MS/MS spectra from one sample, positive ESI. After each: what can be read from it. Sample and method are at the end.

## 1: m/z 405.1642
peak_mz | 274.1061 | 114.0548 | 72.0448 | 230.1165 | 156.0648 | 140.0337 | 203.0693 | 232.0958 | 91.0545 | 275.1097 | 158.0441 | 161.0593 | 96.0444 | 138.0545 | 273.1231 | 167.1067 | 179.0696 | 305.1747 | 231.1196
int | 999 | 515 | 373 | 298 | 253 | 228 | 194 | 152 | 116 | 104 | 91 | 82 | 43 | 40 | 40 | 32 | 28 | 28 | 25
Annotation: Tentative formulas, best first: C20H25N2O7+ (92% of fragment height). The first would be C20H24N2O7 as [M+H]+. Assuming C20H25N2O7+: fragment formulas: 274.1061 C15H16NO4+, 273.1231 C15H17N2O3+, 232.0958 C13H14NO3+, 230.1165 C14H16NO2+, 203.0693 C12H11O3+, 161.0593 C10H9O2+, 158.0441 C6H8NO4+, 156.0648 C7H10NO3+, 140.0337 C6H6NO3+, 138.0545 C7H8NO2+, 114.0548 C5H8NO2+, 96.0444 C5H6NO+, 91.0545 C7H7+, 72.0448 C3H6NO+. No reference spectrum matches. Retention 8.0 min.

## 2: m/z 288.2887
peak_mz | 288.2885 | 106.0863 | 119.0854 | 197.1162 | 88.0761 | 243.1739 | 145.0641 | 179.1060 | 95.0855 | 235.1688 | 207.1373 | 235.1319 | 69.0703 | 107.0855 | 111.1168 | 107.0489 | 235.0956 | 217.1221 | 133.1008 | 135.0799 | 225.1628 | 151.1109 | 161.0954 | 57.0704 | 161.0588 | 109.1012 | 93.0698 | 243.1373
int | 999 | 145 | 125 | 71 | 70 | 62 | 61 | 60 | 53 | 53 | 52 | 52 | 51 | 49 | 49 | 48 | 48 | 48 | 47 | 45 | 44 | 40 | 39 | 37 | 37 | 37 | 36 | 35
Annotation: Tentative composition C17H38NO2+. Retention 8.1 min.

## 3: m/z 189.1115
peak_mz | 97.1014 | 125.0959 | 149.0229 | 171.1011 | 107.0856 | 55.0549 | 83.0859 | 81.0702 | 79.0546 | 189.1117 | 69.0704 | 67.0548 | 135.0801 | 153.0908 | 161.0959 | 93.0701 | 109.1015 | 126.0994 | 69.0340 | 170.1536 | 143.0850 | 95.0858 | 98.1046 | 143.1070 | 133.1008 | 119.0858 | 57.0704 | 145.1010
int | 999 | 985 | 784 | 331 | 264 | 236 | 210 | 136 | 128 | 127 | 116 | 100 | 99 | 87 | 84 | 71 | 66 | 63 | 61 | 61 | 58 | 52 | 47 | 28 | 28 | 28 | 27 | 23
ann | C7H13+ (loss of C2H4O4) | C8H13O+ (loss of CH2O2 + H2O) | - | C9H15O3+ (loss of H2O) | C8H11+ (loss of CH6O4) | C4H7+ | C6H11+ | C6H9+ | C6H7+ | precursor | C5H9+ | C5H7+ | C9H11O+ (loss of 3 H2O) | C9H13O2+ (loss of 2 H2O) | - | C7H9+ (loss of C2H8O4) | C8H13+ (loss of CH4O4) | - | C4H5O+ | - | - | C7H11+ (loss of C2H6O4) | - | - | - | - | - | -
Annotation: [M+H]+ of C9H16O4; best candidate, uncertain: Azelaic acid, O=C(O)CCCCCCCC(=O)O. Likely class: Fatty Acyls. (p = 0.63). Retention 8.1 min.
Candidates for C9H16O4 [M+H]+, with the chance of each: Azelaic acid, O=C(O)CCCCCCCC(=O)O, p=63%; none of these, p=37%

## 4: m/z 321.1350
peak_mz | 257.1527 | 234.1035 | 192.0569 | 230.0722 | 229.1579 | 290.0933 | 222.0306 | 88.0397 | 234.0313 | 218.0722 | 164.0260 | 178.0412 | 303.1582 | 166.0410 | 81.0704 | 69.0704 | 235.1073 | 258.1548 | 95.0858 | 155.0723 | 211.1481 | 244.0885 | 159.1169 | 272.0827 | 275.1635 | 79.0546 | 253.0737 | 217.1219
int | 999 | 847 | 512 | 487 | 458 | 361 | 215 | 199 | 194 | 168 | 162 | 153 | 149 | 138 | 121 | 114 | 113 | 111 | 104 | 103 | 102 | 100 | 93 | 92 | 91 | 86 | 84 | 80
ann | C17H21O2+ (loss of HClN2) | C14H17ClN+ (loss of C3H5NO2) | C11H11ClN+ | C14H13ClN+ (loss of C3H9NO2) | C16H21O+ (loss of CHClN2O) | C16H17ClNO2+ (loss of CH5N) | C11H9ClNO2+ (loss of C6H13N) | C3H6NO2+ | C12H9ClNO2+ (loss of C5H13N) | C13H13ClN+ | C9H7ClN+ | C10H9ClN+ | - | C9H9ClN+ | C6H9+ | C5H9+ | - | - | C7H11+ | C11H9N+• | C16H19+ | C15H15ClN+ (loss of C2H7NO2) | C12H15+ | C16H15ClNO+ (loss of CH7NO) | - | C6H7+ | C12H14ClN2O2+ (loss of C5H8) | C14H17O2+
Annotation: Tentative composition C17H22ClN2O2+. (p = 0.59). Retention 8.0 min.
Candidates for C17H21ClN2O2 [M+H]+, with the chance of each: COC(=O)C1Cc2c([nH]c3cc(Cl)ccc23)C(CC(C)C)N1, p=14%; none of these, p=86%

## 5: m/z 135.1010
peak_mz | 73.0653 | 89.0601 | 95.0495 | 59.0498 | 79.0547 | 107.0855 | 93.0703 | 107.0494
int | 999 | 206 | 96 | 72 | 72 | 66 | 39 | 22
ann | C4H9O+ (*CCOCC) | C4H9O2+ (loss of C2H6O) | - | C3H7O+ (loss of C3H8O2) | - | - | - | -
Annotation: Likely 2-(2-Ethoxyethoxy)ethanol, CCOCCOCCO (C6H14O3, [M+H]+). Likely class: Organooxygen compounds. (p = 0.79). Retention 8.0 min.
Candidates for C6H14O3 [M+H]+, with the chance of each: 2-(2-Ethoxyethoxy)ethanol, CCOCCOCCO, p=79%; none of these, p=21%

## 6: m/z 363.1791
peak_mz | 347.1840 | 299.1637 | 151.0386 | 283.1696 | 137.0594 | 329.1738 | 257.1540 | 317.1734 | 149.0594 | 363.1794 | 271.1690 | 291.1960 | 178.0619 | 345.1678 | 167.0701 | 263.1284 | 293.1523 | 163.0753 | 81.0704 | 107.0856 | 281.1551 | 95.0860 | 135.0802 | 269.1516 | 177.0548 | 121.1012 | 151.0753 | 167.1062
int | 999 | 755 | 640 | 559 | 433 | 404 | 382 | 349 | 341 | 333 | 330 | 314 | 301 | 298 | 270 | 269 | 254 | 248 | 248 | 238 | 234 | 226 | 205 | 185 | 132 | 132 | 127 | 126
ann | - | C19H23O3+ (loss of CH2O2 + H2O) | C8H7O3+ | C19H23O2+ (loss of CH4O4) | C8H9O2+ | - | C17H21O2+ | C19H25O4+ (loss of CH2O2) | C9H9O2+ | precursor | C18H23O2+ (loss of C2H4O4) | C18H27O3+ (loss of C2O3) | C10H10O3+• | - | C9H11O3+ | C15H19O4+ | - | C10H11O2+ | C6H9+ | C8H11+ | - | C7H11+ | C9H11O+ | - | C10H9O3+ | C9H13+ | C9H11O2+ | C10H15O2+
Annotation: Ion C20H27O6+, likely [M+H]+ of C20H26O6; structure open. Likely class: Prenol lipids. (p = 0.84). Retention 8.1 min.
Candidates for C20H26O6 [M+H]+, with the chance of each: Nodosin, C=C1C(=O)C23CC1CC(O)C2C12COC(O)C1C(C)(C)CCC2OC3=O, p=21%; Enmein, 13-deoxy-19-hydroxy-, (19R)-, C=C1C(=O)C23C(=O)OC4CCC(C)(C)C5C(O)OCC45C2CCC1C3O, p=3%; none of these, p=76%

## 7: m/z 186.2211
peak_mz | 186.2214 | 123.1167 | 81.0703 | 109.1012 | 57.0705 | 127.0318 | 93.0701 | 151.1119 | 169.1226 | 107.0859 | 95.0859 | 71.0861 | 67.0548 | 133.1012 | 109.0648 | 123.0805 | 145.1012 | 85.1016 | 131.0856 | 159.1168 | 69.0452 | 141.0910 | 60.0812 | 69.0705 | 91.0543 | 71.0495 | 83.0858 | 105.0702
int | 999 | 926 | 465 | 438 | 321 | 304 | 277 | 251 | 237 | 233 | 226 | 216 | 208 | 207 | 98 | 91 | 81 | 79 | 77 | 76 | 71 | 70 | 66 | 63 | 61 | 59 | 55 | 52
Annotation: Ion formula C12H28N+; adduct and structure open. Retention 8.0 min.

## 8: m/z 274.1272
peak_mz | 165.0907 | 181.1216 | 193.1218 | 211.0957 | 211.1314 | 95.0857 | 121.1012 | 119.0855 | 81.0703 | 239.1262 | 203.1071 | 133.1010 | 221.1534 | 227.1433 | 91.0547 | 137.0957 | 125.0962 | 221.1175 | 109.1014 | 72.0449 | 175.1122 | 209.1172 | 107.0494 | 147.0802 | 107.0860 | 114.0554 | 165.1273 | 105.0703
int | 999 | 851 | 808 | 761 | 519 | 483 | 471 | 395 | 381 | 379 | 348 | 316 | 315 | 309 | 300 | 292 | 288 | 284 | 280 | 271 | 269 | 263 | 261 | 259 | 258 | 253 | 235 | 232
ann | C10H13O2+ | C11H17O2+ (loss of CH3NO4) | - | C11H15O4+ (loss of CH5NO2) | - | C7H11+ | C9H13+ | C9H11+ | C6H9+ | - | - | C10H13+ | - | - | C7H7+ | C9H13O+ | C8H13O+ | - | C8H13+ | - | - | - | C7H7O+ | C10H11O+ | C8H11+ | - | C11H17O+ | C8H9+
Annotation: Ion formula C12H20NO6+; adduct and structure open. A better scan would help confirm this. (p = 0.93). Retention 8.0 min.

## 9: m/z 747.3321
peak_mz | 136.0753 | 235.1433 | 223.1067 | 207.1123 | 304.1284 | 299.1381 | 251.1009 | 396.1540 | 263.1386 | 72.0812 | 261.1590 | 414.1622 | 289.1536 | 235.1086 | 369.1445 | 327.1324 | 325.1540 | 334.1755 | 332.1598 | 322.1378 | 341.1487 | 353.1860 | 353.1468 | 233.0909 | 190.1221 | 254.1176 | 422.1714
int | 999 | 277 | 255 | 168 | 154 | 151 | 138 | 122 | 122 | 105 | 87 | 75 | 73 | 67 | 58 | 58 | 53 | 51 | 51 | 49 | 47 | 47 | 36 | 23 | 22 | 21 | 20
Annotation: Tentative composition C40H52NaO12+. Another ion of the same compound would help confirm this. Some main peaks are unassigned, so the spectrum may be mixed. Retention 8.0 min.

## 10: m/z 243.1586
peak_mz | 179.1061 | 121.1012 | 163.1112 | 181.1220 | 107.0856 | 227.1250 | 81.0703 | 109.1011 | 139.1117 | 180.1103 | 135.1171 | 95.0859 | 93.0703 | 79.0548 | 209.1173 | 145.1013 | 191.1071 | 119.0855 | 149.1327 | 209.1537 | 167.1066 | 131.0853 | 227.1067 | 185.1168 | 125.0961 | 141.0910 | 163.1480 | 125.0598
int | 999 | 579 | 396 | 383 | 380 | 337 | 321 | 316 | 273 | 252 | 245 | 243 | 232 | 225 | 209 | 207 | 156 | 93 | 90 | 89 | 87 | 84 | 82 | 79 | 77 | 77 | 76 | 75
ann | C11H15O2+ (loss of C2H8O2) | C9H13+ | C11H15O+ (loss of C2H8O3) | C11H17O2+ (loss of C2H6O2) | C8H11+ | - | C6H9+ | C8H13+ | C9H15O+ | - | C10H15+ | C7H11+ | C7H9+ | C6H7+ | C12H17O3+ (loss of CH6O) | C11H13+ (loss of C2H10O4) | C12H15O2+ (loss of CH8O2) | C9H11+ | C11H17+ (loss of C2H6O4) | - | C10H15O2+ (loss of C3H8O2) | C10H11+ | - | C10H17O3+ (loss of C3H6O) | C8H13O+ | C8H13O2+ | C12H19+ (loss of CH4O4) | C7H9O2+
Annotation: Tentative composition C13H23O4+. (p = 0.85). Retention 8.1 min.

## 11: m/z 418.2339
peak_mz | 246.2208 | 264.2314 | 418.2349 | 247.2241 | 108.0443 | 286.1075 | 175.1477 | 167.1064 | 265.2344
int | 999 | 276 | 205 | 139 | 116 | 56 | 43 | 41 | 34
ann | C17H28N+ | C17H30NO+ | precursor | - | C6H6NO+ | - | C13H19+ | C10H15O2+ | -
Annotation: Ion C20H37NO6P+, likely [M+H]+ of C20H36NO6P; structure open. (p = 0.81). Retention 8.1 min.
Candidates for C20H36NO6P [M+H]+, with the chance of each: C=C1C2CN(CCOP(=O)(O)OCC(O)CO)CC3C2C(C(C)C)CCC13C, p=38%; none of these, p=62%

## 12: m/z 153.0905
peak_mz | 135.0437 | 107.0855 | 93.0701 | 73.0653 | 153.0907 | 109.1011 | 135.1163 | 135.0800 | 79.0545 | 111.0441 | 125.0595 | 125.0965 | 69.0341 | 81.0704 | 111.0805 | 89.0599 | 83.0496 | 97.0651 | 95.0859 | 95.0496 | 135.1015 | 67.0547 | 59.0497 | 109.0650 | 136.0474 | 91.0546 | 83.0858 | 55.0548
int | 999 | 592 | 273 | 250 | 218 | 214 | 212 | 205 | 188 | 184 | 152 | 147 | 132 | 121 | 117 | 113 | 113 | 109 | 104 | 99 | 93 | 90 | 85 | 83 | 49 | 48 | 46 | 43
ann | - | C8H11+ (loss of CH2O2) | C7H9+ (loss of C2H4O2) | C4H9O+ (loss of C5H4O) | precursor | C8H13+ (loss of CO2) | - | C9H11O+ (loss of H2O) | C6H7+ (loss of C3H6O2) | C6H7O2+ (loss of C3H6) | C7H9O2+ (loss of C2H4) | C8H13O+ (loss of CO) | C4H5O+ (loss of C5H8O) | C6H9+ (loss of C3H4O2) | C7H11O+ (loss of C2H2O) | - | C5H7O+ (loss of C4H6O) | C6H9O+ (loss of C3H4O) | C7H11+ (loss of C2H2O2) | C6H7O+ (loss of C3H6O) | - | C5H7+ (loss of C4H6O2) | C3H7O+ (loss of C6H6O) | C7H9O+ (loss of C2H4O) | - | C7H7+ (loss of C2H6O2) | C6H11+ (loss of C3H2O2) | C4H7+ (loss of C5H6O2)
Annotation: Ion C9H13O2+, likely [M+H]+ of C9H12O2; structure open. (p = 0.82). Retention 8.1 min.

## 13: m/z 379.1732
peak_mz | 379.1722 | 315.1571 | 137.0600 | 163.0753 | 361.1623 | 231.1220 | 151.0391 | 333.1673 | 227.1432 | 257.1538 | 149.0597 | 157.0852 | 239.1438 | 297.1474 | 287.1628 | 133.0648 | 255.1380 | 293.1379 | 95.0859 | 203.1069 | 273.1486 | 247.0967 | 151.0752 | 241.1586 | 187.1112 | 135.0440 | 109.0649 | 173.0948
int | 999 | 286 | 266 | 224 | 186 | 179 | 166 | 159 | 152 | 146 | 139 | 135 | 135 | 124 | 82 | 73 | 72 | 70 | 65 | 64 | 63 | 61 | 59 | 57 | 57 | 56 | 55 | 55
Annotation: Mass differences fit CH2O2 + H2O to 315.1571. Small ions: 137.0600 C8H9O2+, 109.0649 C7H9O+, 95.0859 C7H11+. No formula scored well. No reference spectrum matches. Retention 8.0 min.

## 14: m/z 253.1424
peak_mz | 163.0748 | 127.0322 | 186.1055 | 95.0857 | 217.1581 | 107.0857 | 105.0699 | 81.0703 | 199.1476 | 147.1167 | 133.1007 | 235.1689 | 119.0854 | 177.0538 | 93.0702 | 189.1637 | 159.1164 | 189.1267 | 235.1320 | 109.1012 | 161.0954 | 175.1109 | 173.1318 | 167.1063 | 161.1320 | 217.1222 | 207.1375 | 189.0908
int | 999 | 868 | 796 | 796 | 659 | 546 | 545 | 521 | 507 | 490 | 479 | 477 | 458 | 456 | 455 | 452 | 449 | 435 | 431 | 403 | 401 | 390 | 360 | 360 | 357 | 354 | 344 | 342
ann | C10H11O2+ (loss of C4H10O2) | - | - | C7H11+ | - | C8H11+ | C8H9+ | C6H9+ | - | C11H15+ | C10H13+ | - | C9H11+ | - | C7H9+ | - | C12H15+ (loss of C2H6O4) | C13H17O+ (loss of CH2O2 + H2O) | C14H19O3+ (loss of H2O) | C8H13+ | C11H13O+ (loss of C3H8O3) | C12H15O+ (loss of C2H6O3) | C13H17+ (loss of CH4O4) | C10H15O2+ (loss of C4H6O2) | C12H17+ (loss of C2H4O4) | C14H17O2+ (loss of 2 H2O) | C13H19O2+ (loss of CH2O2) | C12H13O2+ (loss of C2H8O2)
Annotation: Ion C14H21O4+, likely [M+H]+ of C14H20O4; structure open. (p = 0.73). Retention 8.0 min.

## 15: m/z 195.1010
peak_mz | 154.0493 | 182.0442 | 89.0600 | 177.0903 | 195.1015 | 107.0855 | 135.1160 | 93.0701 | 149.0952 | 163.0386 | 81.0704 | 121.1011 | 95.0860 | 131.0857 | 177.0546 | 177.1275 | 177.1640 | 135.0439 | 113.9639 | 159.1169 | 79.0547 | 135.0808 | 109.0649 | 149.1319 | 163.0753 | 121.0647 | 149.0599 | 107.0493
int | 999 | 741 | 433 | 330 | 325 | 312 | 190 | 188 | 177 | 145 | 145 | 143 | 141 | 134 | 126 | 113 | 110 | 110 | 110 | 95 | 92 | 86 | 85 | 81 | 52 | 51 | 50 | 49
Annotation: Ion formula C11H15O3+; adduct and structure open. Retention 8.0 min.

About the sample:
Organisms in the study include: Bacteria, Fungi
Mass spectrometer: Q Exactive Plus
Preparation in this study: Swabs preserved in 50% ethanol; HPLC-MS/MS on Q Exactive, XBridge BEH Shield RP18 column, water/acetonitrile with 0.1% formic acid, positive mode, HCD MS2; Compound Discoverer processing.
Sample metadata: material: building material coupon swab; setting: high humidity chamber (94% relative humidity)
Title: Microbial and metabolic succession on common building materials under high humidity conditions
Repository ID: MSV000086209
